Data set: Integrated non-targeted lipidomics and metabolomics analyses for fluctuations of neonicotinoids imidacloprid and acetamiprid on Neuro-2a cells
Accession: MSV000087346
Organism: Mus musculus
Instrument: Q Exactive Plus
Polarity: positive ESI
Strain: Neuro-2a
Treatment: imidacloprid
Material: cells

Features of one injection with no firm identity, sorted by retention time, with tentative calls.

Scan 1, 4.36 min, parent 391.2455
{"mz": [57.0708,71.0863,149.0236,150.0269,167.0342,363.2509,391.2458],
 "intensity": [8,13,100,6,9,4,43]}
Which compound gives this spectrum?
Ion formula probably C21H36NaO5+. The call may need more than this one scan.
Possible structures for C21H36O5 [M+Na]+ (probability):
1,2r-diacetoxy-4r-hydroxy-n-heptadeca-16-yne, C#CCCCCCCCCCCCC(O)CC(COC(C)=O)OC(C)=O 0.06
[(2R,4R)-2-acetyloxy-1-hydroxyheptadec-16-yn-4-yl] acetate, C#CCCCCCCCCCCCC(CC(CO)OC(C)=O)OC(C)=O 0.06
1,4r-diacetoxy-2r-hydroxy-n-heptadec-16-yne, C#CCCCCCCCCCCCC(CC(O)COC(C)=O)OC(C)=O 0.03
something else 0.85
Assigned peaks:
57.0708 C4H9+
71.0863 C5H11+
149.0236 C8H5O3+
167.0342 C8H7O4+
363.2509 C20H36NaO4+ loss of CO
391.2458 C21H36NaO5+ (precursor)

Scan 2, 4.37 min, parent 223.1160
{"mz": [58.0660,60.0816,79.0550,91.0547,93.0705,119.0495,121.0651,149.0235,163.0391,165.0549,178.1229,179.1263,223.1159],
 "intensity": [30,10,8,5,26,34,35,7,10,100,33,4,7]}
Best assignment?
The ion is C12H16NO3+. What was isolated is the M+1 isotope of that ion.

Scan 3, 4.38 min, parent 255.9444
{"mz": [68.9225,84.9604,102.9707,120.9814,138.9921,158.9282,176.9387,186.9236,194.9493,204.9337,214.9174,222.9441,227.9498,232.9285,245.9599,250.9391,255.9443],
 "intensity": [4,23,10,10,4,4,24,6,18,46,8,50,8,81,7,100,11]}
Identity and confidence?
Likely inorganic or metal-containing ion.

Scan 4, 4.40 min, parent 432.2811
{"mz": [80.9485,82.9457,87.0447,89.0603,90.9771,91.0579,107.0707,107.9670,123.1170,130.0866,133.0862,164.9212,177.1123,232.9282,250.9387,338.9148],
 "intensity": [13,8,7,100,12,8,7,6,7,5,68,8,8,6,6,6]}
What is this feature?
[M+NH4]+ of C18H38O10; probably Nonaethylene glycol, OCCOCCOCCOCCOCCOCCOCCOCCOCCO or a near isomer. Class: Organooxygen compounds.
Possible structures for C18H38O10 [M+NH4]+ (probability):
Nonaethylene glycol, OCCOCCOCCOCCOCCOCCOCCOCCOCCO 0.40
something else 0.60
Assigned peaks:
87.0447 C4H7O2+
89.0603 C4H9O2+
107.0707 C4H11O3+
133.0862 C6H13O3+
177.1123 C8H17O4+

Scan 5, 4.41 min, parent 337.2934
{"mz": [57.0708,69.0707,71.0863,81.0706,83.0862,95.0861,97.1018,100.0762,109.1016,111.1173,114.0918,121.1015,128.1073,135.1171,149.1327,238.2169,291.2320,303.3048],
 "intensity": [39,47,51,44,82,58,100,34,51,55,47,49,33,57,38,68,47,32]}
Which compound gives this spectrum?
By mass alone: 149.1327 C11H17+, 135.1171 C10H15+, 121.1015 C9H13+, 114.0918 C6H12NO+, 111.1173 C8H15+, 109.1016 C8H13+, 100.0762 C5H10NO+, 97.1018 C7H13+, 95.0861 C7H11+, 83.0862 C6H11+, 81.0706 C6H9+, 71.0863 C5H11+, 69.0707 C5H9+, 57.0708 C4H9+.

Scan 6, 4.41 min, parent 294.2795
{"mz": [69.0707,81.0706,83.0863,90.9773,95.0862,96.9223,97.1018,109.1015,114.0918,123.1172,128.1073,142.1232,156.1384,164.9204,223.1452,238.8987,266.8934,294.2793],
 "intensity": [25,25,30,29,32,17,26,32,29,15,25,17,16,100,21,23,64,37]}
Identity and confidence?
By mass alone: 142.1232 C8H16NO+, 114.0918 C6H12NO+, 109.1015 C8H13+, 97.1018 C7H13+, 95.0862 C7H11+, 83.0863 C6H11+, 81.0706 C6H9+, 69.0707 C5H9+.

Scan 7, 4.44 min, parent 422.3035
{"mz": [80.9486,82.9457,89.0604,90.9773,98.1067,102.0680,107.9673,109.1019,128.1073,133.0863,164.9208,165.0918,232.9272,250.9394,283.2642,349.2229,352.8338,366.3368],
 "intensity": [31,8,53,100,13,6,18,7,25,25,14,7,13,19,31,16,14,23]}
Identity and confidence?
The ion is C23H45KNO3+. Another ion of the same compound would help confirm this. Some main peaks are unassigned, so the spectrum may be mixed.

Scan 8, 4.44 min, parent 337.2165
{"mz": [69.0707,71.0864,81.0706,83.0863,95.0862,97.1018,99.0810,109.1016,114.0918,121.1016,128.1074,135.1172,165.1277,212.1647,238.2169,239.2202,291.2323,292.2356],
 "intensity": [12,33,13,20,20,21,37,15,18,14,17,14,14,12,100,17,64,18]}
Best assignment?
By mass alone: 135.1172 C10H15+, 121.1016 C9H13+, 114.0918 C6H12NO+, 109.1016 C8H13+, 99.0810 C6H11O+, 97.1018 C7H13+, 95.0862 C7H11+, 83.0863 C6H11+, 81.0706 C6H9+, 71.0864 C5H11+, 69.0707 C5H9+.
